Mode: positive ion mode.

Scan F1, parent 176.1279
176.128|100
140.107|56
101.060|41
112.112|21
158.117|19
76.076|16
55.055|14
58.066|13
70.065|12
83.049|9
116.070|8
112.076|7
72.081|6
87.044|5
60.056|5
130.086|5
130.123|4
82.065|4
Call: Tentatively 5-(2-hydroxypropylamino)pentanoic acid, CC(O)CNCCCCC(=O)O (C8H17NO3, [M+H]+). Estimated probability 0.62. RT = 21 s.
Ranked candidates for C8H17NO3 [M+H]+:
  5-(2-hydroxypropylamino)pentanoic acid, CC(O)CNCCCCC(=O)O, p=0.62
  5-(3-hydroxypropylamino)pentanoic acid, O=C(O)CCCCNCCCO, p=0.09
  not listed, p=0.29
Peaks:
  176.128 precursor
  158.117 C8H16NO2+ (loss of H2O)
  140.107 C8H14NO+ (loss of 2 H2O)
  130.123 C7H16NO+ (loss of CH2O2)
  130.086 C6H12NO2+ (loss of C2H6O)
  116.070 C5H10NO2+ (loss of C3H8O)
  112.112 C7H14N+ (loss of CH2O2 + H2O)
  112.076 C6H10NO+ (loss of C2H8O2)
  101.060 C5H9O2+ (loss of C3H9NO)
  87.044 C4H7O2+ (loss of C4H11NO)
  83.049 C5H7O+ (loss of C3H11NO2)
  82.065 C5H8N+ (loss of C3H10O3)
  76.076 C3H10NO+
  72.081 C4H10N+
  70.065 C4H8N+
  58.066 C3H8N+
  55.055 C4H7+

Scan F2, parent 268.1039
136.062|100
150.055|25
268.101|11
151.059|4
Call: Likely Adenosine, Nc1ncnc2c1ncn2C1OC(CO)C(O)C1O (C10H13N5O4, [M+H]+). Likely class: Purine nucleosides. Estimated probability 0.76. RT = 22 s.
Ranked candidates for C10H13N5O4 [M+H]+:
  Adenosine, Nc1ncnc2c1ncn2C1OC(CO)C(O)C1O, p=0.76
  not listed, p=0.24
Peaks:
  150.055 C8H8NO2+
  136.062 C5H6N5+ protonated adenine

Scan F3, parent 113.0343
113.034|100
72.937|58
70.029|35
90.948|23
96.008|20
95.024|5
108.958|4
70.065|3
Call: Likely Uracil, O=c1cc[nH]c(=O)[nH]1 (C4H4N2O2, [M+H]+). RT = 22 s

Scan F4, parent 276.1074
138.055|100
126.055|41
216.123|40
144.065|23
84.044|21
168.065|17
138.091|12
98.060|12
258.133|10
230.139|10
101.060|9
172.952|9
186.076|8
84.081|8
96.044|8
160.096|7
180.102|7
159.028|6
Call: Tentatively N-Acetylmuramic Acid, CC(=O)NC1C(O)OC(CO)C(O)C1OC(C)C(=O)O (C11H19NO8, [M+H-H2O]+). Likely class: Organooxygen compounds. Estimated probability 0.69. RT = 23 s.
Ranked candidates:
  N-Acetylmuramic Acid, CC(=O)NC1C(O)OC(CO)C(O)C1OC(C)C(=O)O as [M+H-H2O]+, p=0.69
  CC(O)=NC1C2OCC(O2)C(O)C1OC(C)C(=O)O as [M+H]+, p=0.17
  not listed, p=0.14
Peaks:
  186.076 C8H12NO4+ (loss of C3H6O3)
  180.102 C10H14NO2+ (loss of CH4O5)
  168.065 C8H10NO3+
  160.096 C7H14NO3+
  159.028 C6H7O5+
  144.065 C6H10NO3+
  138.091 C8H12NO+
  138.055 C7H8NO2+
  126.055 C6H8NO2+
  101.060 C5H9O2+
  98.060 C5H8NO+
  96.044 C5H6NO+
  84.081 C5H10N+
  84.044 C4H6NO+

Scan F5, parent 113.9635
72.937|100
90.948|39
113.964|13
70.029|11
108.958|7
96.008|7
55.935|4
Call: Reads as iron adduct ion (FeC2H4NO+). Estimated probability 0.97. RT = 24 s

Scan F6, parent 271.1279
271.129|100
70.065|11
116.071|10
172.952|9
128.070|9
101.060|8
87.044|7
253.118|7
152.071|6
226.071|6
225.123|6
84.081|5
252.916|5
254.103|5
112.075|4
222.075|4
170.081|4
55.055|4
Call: Ion formula probably C12H19N2O5+. A better scan would help confirm this. Estimated probability 0.79. RT = 24 s.
Peaks:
  271.129 precursor
  254.103 C12H16NO5+ (loss of NH3)
  253.118 C12H17N2O4+ (loss of H2O)
  226.071 C10H12NO5+ (loss of C2H7N)
  225.123 C11H17N2O3+ (loss of CH2O2)
  170.081 C8H12NO3+
  152.071 C8H10NO2+
  128.070 C6H10NO2+
  116.071 C5H10NO2+
  112.075 C6H10NO+
  101.060 C5H9O2+
  87.044 C4H7O2+
  84.081 C5H10N+
  70.065 C4H8N+
  55.055 C4H7+

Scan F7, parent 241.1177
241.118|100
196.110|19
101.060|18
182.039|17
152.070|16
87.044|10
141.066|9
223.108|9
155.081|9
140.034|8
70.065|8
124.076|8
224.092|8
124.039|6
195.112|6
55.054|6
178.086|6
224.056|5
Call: Composition C11H17N2O4+; not identified further. Estimated probability 0.91. RT = 24 s.
Peaks:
  241.118 precursor
  224.092 C11H14NO4+ (loss of NH3)
  223.108 C11H15N2O3+ (loss of H2O)
  195.112 C10H15N2O2+ (loss of CH2O2)
  178.086 C10H12NO2+ (loss of CH5NO2)
  155.081 C7H11N2O2+ (loss of C4H6O2)
  152.070 C8H10NO2+ (loss of C3H7NO2)
  141.066 C6H9N2O2+
  140.034 C6H6NO3+
  124.076 C7H10NO+
  124.039 C6H6NO2+
  101.060 C5H9O2+
  87.044 C4H7O2+
  70.065 C4H8N+
  55.054 C4H7+

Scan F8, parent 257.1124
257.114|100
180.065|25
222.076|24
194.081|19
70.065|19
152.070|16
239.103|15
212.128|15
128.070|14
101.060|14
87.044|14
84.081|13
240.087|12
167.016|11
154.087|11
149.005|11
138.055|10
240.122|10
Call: Ion formula probably C11H17N2O5+. Estimated probability 0.76. RT = 24 s.
Peaks:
  257.114 precursor
  240.087 C11H14NO5+ (loss of NH3)
  239.103 C11H15N2O4+ (loss of H2O)
  222.076 C11H12NO4+ (loss of H2O + NH3)
  194.081 C10H12NO3+ (loss of CH5NO2)
  180.065 C9H10NO3+ (loss of C2H7NO2)
  154.087 C8H12NO2+
  152.070 C8H10NO2+
  138.055 C7H8NO2+
  128.070 C6H10NO2+
  101.060 C5H9O2+
  87.044 C4H7O2+
  84.081 C5H10N+
  70.065 C4H8N+

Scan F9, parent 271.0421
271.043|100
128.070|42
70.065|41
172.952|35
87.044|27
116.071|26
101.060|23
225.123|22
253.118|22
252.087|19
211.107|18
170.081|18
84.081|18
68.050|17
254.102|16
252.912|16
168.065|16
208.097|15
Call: By mass alone: 101.060 C5H9O2+, 87.044 C4H7O2+, 70.065 C4H8N+, 68.050 C4H6N+. Formula: undetermined. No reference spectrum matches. RT = 24 s

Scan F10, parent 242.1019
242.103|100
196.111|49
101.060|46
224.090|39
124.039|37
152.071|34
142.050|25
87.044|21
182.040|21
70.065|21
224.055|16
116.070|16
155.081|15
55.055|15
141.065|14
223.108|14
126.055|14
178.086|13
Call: Composition C11H16NO5+; not identified further. Estimated probability 0.99. RT = 25 s.
Peaks:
  242.103 precursor
  178.086 C10H12NO2+ (loss of CH2O2 + H2O)
  152.071 C8H10NO2+ (loss of C3H6O3)
  142.050 C6H8NO3+
  126.055 C6H8NO2+
  124.039 C6H6NO2+
  116.070 C5H10NO2+
  101.060 C5H9O2+
  87.044 C4H7O2+
  70.065 C4H8N+
  55.055 C4H7+

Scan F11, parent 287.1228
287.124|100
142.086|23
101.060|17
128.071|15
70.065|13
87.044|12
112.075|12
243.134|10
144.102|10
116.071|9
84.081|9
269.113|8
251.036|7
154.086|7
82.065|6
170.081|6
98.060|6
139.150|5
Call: Mass differences fit H2O to 269.113, CO2 to 243.134. Candidate ion formulas, none certain: C12H19N2O6+, score 0.80. The first would be C12H18N2O6 as [M+H]+. Under C12H19N2O6+: peaks explained: 269.113 C12H17N2O5+, 243.134 C11H19N2O4+, 170.081 C8H12NO3+, 154.086 C8H12NO2+, 144.102 C7H14NO2+, 142.086 C7H12NO2+, 128.071 C6H10NO2+, 116.071 C5H10NO2+, 112.075 C6H10NO+, 101.060 C5H9O2+, 98.060 C5H8NO+, 87.044 C4H7O2+, 84.081 C5H10N+, 82.065 C5H8N+, 70.065 C4H8N+. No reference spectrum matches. RT = 26 s

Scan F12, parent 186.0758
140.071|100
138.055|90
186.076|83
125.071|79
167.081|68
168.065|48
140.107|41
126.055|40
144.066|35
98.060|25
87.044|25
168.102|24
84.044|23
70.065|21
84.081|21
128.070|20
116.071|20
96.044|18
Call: Composition C8H12NO4+; not identified further. A better scan would help confirm this. Estimated probability 0.98. RT = 26 s.
Ranked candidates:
  N-acetylglucosamine, CC(=O)NC1C(O)OC(CO)C(O)C1O as [M+H-2H2O]+, p=0.11
  CC(=O)NC1C2OCC(O2)C(O)C1O as [M+H-H2O]+, p=0.06
  not listed, p=0.83
Peaks:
  186.076 precursor
  168.065 C8H10NO3+ (loss of H2O)
  144.066 C6H10NO3+ (loss of C2H2O)
  140.071 C7H10NO2+ (loss of CH2O2)
  138.055 C7H8NO2+ (loss of CH4O2)
  128.070 C6H10NO2+ (loss of C2H2O2)
  126.055 C6H8NO2+ (loss of C2H4O2)
  116.071 C5H10NO2+ (loss of C3H2O2)
  98.060 C5H8NO+ (loss of C3H4O3)
  96.044 C5H6NO+ (loss of C3H6O3)
  87.044 C4H7O2+ (loss of C4H5NO2)
  84.081 C5H10N+
  84.044 C4H6NO+
  70.065 C4H8N+

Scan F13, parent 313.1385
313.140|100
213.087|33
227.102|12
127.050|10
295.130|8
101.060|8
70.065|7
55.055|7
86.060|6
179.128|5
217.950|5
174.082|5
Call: Ion formula probably C14H21N2O6+. A better scan would help confirm this. Estimated probability 0.77. RT = 27 s.
Ranked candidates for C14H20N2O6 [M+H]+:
  CC(C)(C)OC(=O)N1CCCC1C(=O)ON1C(=O)CCC1=O, p=0.12
  not listed, p=0.88
Peaks:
  313.140 precursor
  227.102 C10H15N2O4+ (loss of C4H6O2)
  213.087 C9H13N2O4+
  127.050 C5H7N2O2+
  101.060 C5H9O2+
  86.060 C4H8NO+
  70.065 C4H8N+
  55.055 C4H7+

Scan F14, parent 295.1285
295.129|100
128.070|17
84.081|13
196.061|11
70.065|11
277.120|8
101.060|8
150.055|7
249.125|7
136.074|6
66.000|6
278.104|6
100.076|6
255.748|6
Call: Ion C14H19N2O5+, likely [M+H]+ of C14H18N2O5; structure open. Likely class: Carboxylic acids and derivatives. Estimated probability 0.71. RT = 27 s.
Ranked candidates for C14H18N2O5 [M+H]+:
  CC(C)C(NC(=O)C1Cc2cc(O)c(O)cc2N1)C(=O)O (in silico), p=0.06
  NC(Cc1ccc(O)c(O)c1)C(=O)N1CCCC1C(=O)O, p=0.05
  not listed, p=0.89
Peaks:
  295.129 precursor
  196.061 C9H10NO4+ (loss of C5H9NO)
  150.055 C8H8NO2+
  128.070 C6H10NO2+
  101.060 C5H9O2+
  100.076 C5H10NO+
  84.081 C5H10N+
  70.065 C4H8N+

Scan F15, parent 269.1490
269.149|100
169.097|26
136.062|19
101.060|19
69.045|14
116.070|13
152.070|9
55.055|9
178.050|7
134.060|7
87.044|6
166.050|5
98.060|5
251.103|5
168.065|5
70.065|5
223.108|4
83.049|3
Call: Ion formula probably C13H21N2O4+. Another ion of the same compound would help confirm this. Estimated probability 0.72. RT = 27 s.
Peaks:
  269.149 precursor
  223.108 C11H15N2O3+ (loss of C2H6O)
  169.097 C8H13N2O2+
  168.065 C8H10NO3+
  166.050 C8H8NO3+
  152.070 C8H10NO2+
  134.060 C8H8NO+
  116.070 C5H10NO2+
  101.060 C5H9O2+
  98.060 C5H8NO+
  87.044 C4H7O2+
  83.049 C5H7O+
  70.065 C4H8N+
  69.045 C3H5N2+
  55.055 C4H7+

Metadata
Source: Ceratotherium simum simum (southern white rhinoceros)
Acquired on: Q Exactive
Sample: health: healthy; sex: female; extract: methanol-water (1:1); method: C18 reverse phase, positive ESI, Q Exactive; latitude and longitude as deposited: 32.88 N, 117.23 W; setting: zoo; material: feces
Dataset: SD Zoo - Rhino fecal samples 2019
Repository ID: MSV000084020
